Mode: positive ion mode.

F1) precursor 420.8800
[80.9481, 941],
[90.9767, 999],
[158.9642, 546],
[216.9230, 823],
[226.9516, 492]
Likely inorganic or metal-containing ion. Estimated probability 0.80. tR 588 s.

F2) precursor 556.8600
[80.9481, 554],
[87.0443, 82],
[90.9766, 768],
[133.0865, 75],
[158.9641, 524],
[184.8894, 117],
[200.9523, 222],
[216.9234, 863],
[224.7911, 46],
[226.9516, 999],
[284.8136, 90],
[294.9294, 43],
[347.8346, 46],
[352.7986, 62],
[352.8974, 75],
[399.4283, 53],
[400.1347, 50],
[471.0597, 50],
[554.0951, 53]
Likely inorganic or metal-containing ion. Estimated probability 0.80. tR 592 s.

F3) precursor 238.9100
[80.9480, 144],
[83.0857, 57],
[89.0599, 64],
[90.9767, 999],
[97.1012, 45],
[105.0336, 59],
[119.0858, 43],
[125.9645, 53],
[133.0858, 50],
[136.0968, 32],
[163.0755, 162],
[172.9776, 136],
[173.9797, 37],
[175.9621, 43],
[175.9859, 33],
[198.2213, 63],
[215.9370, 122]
Likely inorganic or metal-containing ion. Estimated probability 0.80. tR 594 s.

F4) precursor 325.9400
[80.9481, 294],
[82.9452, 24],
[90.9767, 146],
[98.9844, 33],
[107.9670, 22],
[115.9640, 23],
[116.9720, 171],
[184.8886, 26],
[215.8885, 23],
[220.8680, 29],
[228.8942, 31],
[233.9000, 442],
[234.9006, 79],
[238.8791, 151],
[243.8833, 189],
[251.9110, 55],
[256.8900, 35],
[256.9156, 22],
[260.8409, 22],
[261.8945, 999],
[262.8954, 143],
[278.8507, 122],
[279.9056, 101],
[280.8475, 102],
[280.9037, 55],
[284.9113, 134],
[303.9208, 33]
Likely inorganic or metal-containing ion. Estimated probability 0.80. tR 595 s.

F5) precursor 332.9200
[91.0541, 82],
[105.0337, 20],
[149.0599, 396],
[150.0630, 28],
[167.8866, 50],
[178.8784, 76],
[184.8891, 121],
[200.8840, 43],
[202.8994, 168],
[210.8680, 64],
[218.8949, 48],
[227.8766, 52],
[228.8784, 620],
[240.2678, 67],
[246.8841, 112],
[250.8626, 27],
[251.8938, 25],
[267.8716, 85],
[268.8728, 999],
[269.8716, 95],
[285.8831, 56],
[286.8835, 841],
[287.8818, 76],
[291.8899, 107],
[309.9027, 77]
Likely inorganic or metal-containing ion. Estimated probability 0.80. tR 599 s.

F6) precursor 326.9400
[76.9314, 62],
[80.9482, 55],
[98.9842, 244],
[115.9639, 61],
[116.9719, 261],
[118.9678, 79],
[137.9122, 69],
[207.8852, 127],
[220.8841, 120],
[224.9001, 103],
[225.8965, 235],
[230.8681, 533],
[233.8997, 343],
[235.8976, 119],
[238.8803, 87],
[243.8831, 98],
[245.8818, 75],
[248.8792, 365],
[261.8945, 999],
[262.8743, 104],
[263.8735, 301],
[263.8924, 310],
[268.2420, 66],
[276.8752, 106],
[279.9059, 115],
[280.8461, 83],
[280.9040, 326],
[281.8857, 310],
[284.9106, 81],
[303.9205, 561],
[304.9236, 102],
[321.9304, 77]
Likely inorganic or metal-containing ion. Estimated probability 0.80. tR 601 s.

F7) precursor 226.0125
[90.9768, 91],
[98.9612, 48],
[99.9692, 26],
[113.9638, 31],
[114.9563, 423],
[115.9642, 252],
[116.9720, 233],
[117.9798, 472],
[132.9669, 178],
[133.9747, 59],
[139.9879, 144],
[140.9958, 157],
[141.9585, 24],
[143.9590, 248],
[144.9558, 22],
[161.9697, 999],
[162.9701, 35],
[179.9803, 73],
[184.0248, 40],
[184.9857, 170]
Likely inorganic or metal-containing ion. Estimated probability 0.80. tR 602 s.

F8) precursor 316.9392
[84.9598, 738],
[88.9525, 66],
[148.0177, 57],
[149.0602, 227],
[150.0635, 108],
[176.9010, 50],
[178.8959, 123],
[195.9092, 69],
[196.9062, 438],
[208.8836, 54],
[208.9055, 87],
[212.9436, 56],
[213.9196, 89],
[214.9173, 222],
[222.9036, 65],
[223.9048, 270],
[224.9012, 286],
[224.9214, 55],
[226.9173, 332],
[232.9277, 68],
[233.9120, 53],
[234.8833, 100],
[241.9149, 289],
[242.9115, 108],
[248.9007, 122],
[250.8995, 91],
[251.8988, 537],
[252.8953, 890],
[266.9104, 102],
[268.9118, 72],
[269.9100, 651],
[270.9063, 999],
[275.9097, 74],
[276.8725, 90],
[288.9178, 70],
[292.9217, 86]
Likely inorganic or metal-containing ion. Estimated probability 0.80. tR 607 s.

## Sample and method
MS platform: Q Exactive
Sample metadata: run type: blank
Dataset: ONR RatStudy
